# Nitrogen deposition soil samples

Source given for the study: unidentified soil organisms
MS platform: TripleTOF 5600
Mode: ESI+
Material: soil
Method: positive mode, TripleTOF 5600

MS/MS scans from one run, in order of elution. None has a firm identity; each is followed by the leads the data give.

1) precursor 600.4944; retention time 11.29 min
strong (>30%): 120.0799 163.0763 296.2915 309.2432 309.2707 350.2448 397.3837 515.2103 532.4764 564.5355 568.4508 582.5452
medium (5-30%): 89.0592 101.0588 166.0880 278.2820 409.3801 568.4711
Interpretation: Mass differences fit CH4O to 568.4711. Fragments with one fitting formula: 89.0592 C4H9O2+. Possible markers: 89.0592 (polyethylene glycol unit). No formula scored well. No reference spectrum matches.

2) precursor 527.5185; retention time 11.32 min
strong (>30%): 251.2369 [C17H31O+] 268.2643 [C17H34NO+] 286.2707 510.4802
medium (5-30%): 89.0610 95.0893 97.1019 [C7H13+] 298.2804 299.2786 493.4488 509.4940
weak (<5%): 69.0706 495.4951
Interpretation: Best ion formula, uncertain: C32H67N2O3+. A better scan would help confirm this. Estimated probability 0.75.

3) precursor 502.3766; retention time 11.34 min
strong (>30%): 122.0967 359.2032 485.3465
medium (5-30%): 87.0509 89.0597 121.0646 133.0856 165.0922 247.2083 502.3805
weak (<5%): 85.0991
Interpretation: Mass differences fit NH3 to 485.3465. Tentative formulas, best first: C27H52NO7+ (81% of fragment height). The first would be C27H48O7 as [M+NH4]+. Assuming C27H52NO7+: main product ions: 485.3465 C27H49O7+, 359.2032 C18H31O7+, 165.0922 C10H13O2+, 121.0646 C8H9O+. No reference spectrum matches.

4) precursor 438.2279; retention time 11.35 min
strong (>30%): 105.0707 [C8H9+] 107.0491 [C7H7O+] 133.0639 [C9H9O+] 353.1362 [C21H21O5+]
medium (5-30%): 91.0561 107.9675 130.0667 145.0643 [C10H9O+] 163.0754 [C10H11O2+] 181.0773 186.1250 197.0922 223.1092 297.1447
Interpretation: Best ion formula, uncertain: C26H32NO5+. Estimated probability 0.68.

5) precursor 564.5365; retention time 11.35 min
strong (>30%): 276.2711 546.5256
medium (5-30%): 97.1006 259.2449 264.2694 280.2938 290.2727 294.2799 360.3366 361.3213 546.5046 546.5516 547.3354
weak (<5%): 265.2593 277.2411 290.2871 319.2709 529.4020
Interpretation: The ion is C36H70NO3+.

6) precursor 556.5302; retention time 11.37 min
strong (>30%): 538.5164 [C34H68NO3+]
medium (5-30%): 266.2831 [C18H36N+] 284.2906 520.5195
weak (<5%): 254.2794 272.2594 520.4924 520.5308
Interpretation: Likely the lipid Cer 34:0;O3 (C34H69NO4, [M+H]+). Estimated probability 0.86.

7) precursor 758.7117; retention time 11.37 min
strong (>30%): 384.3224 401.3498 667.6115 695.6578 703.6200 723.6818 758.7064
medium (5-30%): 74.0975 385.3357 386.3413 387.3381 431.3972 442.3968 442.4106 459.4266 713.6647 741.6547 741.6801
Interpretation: Mass differences fit NH3 to 741.6801. Fragments with one fitting formula: 74.0975 C4H12N+. No formula scored well. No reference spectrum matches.

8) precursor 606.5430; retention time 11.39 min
strong (>30%): 304.2990 [C21H38N+] 588.5353 [C38H70NO3+] 606.5490 [C38H72NO4+ (precursor)]
medium (5-30%): 81.0725 266.2447 287.2582 [C17H35O3+] 334.2445 362.2940 524.5224 [C37H66N+] 570.5345 588.5812
weak (<5%): 344.2917
Interpretation: Best ion formula, uncertain: C38H72NO4+. A better scan would help confirm this. Estimated probability 0.78.

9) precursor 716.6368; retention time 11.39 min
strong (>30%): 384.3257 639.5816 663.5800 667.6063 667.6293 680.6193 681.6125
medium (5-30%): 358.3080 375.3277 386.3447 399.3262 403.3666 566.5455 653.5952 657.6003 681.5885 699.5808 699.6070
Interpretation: Mass differences fit NH3 to 699.6070, 2 H2O to 680.6193. No formula scored well. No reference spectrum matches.

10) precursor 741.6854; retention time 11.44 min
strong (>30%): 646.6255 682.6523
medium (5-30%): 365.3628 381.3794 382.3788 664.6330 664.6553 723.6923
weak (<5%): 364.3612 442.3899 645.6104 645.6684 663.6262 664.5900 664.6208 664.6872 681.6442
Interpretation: Tentative formulas, best first: C48H89N2O3+ (82% of fragment height). The first would be C48H88N2O3 as [M+H]+. Assuming C48H89N2O3+: main product ions: 682.6523 C46H84NO2+, 664.6553 C43H86NO3+, 664.6330 C46H82NO+, 646.6255 C46H80N+. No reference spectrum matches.

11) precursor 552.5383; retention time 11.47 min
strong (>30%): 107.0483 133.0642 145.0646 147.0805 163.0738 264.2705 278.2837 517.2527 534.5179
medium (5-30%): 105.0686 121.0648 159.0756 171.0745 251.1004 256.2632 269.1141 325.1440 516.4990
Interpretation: Ion C35H70NO3+, likely [M+H]+ of C35H69NO3; structure open.

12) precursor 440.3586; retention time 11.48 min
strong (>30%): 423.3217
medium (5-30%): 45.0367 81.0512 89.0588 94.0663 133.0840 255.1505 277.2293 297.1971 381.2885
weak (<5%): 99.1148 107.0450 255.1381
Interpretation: Fragments with one fitting formula: 94.0663 C6H8N+, 89.0588 C4H9O2+. Possible markers: 89.0588 (polyethylene glycol unit). No formula scored well. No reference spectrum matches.

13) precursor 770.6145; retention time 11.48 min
strong (>30%): 262.2526 [C18H32N+] 572.5389 [C38H70NO2+] 590.5584 752.6010 [C44H82NO8+]
medium (5-30%): 386.3463 386.3678 560.5296 572.5106 576.5033 [C36H66NO4+] 693.6185 753.5934 [C44H81O9+] 770.6158 [C44H84NO9+ (precursor)]
weak (<5%): 102.1298 280.2560 384.3241 409.3888 711.6567 753.6923
Interpretation: Ion C44H84NO9+, likely [M+H]+ of C44H83NO9; structure open. Class: Sphingolipids. Estimated probability 0.84.

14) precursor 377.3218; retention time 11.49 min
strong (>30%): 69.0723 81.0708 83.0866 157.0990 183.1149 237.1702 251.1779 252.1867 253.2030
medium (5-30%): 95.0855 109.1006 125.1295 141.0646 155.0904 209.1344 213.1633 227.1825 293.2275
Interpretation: Fragments with one fitting formula: 95.0855 C7H11+, 83.0866 C6H11+, 81.0708 C6H9+. No formula scored well. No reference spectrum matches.

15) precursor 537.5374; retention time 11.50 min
strong (>30%): 281.2929 [C18H37N2+] 282.2763 [C18H36NO+] 537.5372 [C34H69N2O2+ (precursor)]
medium (5-30%): 149.0655 281.0535 282.0547 282.2914 299.3025 299.3174 327.9632 328.9604 342.0272 504.1192 505.0933
weak (<5%): 147.0907 282.2530 416.0361 505.1266
Interpretation: Best ion formula, uncertain: C34H69N2O2+. Estimated probability 0.59.
Candidates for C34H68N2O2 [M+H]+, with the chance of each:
N-[2-(hexadecanoylamino)ethyl]hexadecanamide, CCCCCCCCCCCCCCCC(=O)NCCNC(=O)CCCCCCCCCCCCCCC: 0.44
other: 0.56

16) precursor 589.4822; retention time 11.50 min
strong (>30%): 589.4806 [C35H66NaO5+ (precursor)]
weak (<5%): 71.0887 173.0813 [C8H13O4+] 306.2539 308.3008 308.3090 311.2536 [C17H36NaO3+] 395.1867
Interpretation: The ion is C35H66NaO5+. Class: Glycerolipids. This ion alone may not settle the call. Estimated probability 0.98.

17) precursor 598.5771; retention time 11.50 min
strong (>30%): 580.5427 580.5668 [C37H74NO3+] 598.5685
medium (5-30%): 271.2487 280.3008 [C19H38N+]
weak (<5%): 279.2746 313.2715 [C19H37O3+] 563.5158
Interpretation: A weak lead: Cer 37:0;O3, C37H75NO4, [M+H]+. Estimated probability 0.51.

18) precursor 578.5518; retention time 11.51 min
strong (>30%): 290.2829 [C20H36N+] 560.5399 [C37H70NO2+] 562.4886
medium (5-30%): 67.0557 [C5H7+] 95.0869 [C7H11+] 270.2644 308.2983 560.5589
weak (<5%): 96.0801 107.0875
Interpretation: Likely the lipid Cer 37:2;O2 (C37H71NO3, [M+H]+). Estimated probability 0.83.

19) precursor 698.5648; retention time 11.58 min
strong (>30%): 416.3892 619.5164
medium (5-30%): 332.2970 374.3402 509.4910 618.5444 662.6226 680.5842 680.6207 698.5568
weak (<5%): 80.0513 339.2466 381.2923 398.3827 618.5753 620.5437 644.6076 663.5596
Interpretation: Likely inorganic or metal-containing ion. A better scan would help confirm this. Estimated probability 0.63.

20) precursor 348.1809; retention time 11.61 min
strong (>30%): 105.0701 [C8H9+] 107.0477 [C7H7O+] 133.0642 [C9H9O+] 163.0754 [C10H11O2+]
medium (5-30%): 91.0570 115.0582 121.0650 [C8H9O+] 145.0627 147.0801 [C10H11O+] 181.0832 207.1002 [C12H15O3+]
weak (<5%): 77.0390 93.0721 119.0830 131.0471
Interpretation: Ion C19H26NO5+, likely [M+NH4]+ of C19H22O5; structure open. Estimated probability 0.75.
Candidates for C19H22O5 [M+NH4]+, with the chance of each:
OCC(O)COc1ccc(Cc2ccc(OCC3CO3)cc2)cc1: 0.09
OCC(O)COc1ccccc1Cc1ccccc1OCC1CO1: 0.06
OCC(O)COc1ccccc1Cc1ccc(OCC2CO2)cc1: 0.05
other: 0.80

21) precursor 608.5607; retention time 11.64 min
strong (>30%): 304.2989 [C21H38N+] 572.5449 [C38H70NO2+] 590.5461 [C38H72NO3+] 608.5574 [C38H74NO4+ (precursor)]
medium (5-30%): 83.0870 [C6H11+] 105.0707 [C8H9+] 261.2522 286.2747 [C17H36NO2+] 287.2752 [C21H35+] 287.2920 [C18H39O2+] 360.3282 364.3210 [C23H42NO2+] 382.3295 [C23H44NO3+] 560.5618 572.5098 590.5046 590.5823
weak (<5%): 150.1245
Interpretation: Likely the lipid Cer 38:2;O3 (C38H73NO4, [M+H]+). Estimated probability 0.82.

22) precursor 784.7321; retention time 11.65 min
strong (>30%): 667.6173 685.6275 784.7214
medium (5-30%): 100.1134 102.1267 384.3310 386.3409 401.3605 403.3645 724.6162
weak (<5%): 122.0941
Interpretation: Fragments with one fitting formula: 102.1267 C6H16N+, 100.1134 C6H14N+. No formula scored well. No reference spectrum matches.

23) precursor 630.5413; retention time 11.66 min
strong (>30%): 630.5377 [C38H73NNaO4+ (precursor)]
medium (5-30%): 613.4495
weak (<5%): 85.1004 [C6H13+] 89.0591 131.0680 133.0645 [C9H9O+] 133.0889 177.1124 218.1496 [C12H21NNaO+] 243.2316 [C15H31O2+] 287.2747 [C21H35+] 304.3016 [C21H38N+] 327.2868 [C20H39O3+] 339.2766 358.3075 [C22H41NNaO+] 441.2757 595.5285 613.5380
Interpretation: The ion is C38H73NNaO4+. This ion alone may not settle the call. Estimated probability 0.98.

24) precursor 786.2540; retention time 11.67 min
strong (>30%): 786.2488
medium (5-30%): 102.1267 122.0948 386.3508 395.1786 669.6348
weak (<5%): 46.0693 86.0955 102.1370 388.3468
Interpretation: Fragments with one fitting formula: 102.1267 C6H16N+, 86.0955 C5H12N+. No formula scored well. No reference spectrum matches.

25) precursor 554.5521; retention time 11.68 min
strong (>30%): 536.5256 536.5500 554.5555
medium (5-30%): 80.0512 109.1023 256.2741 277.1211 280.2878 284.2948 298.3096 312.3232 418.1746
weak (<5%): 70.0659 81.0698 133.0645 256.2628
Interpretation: Best ion formula, uncertain: C35H72NO3+. A better scan would help confirm this. Much of the strong signal is not assigned to this ion.
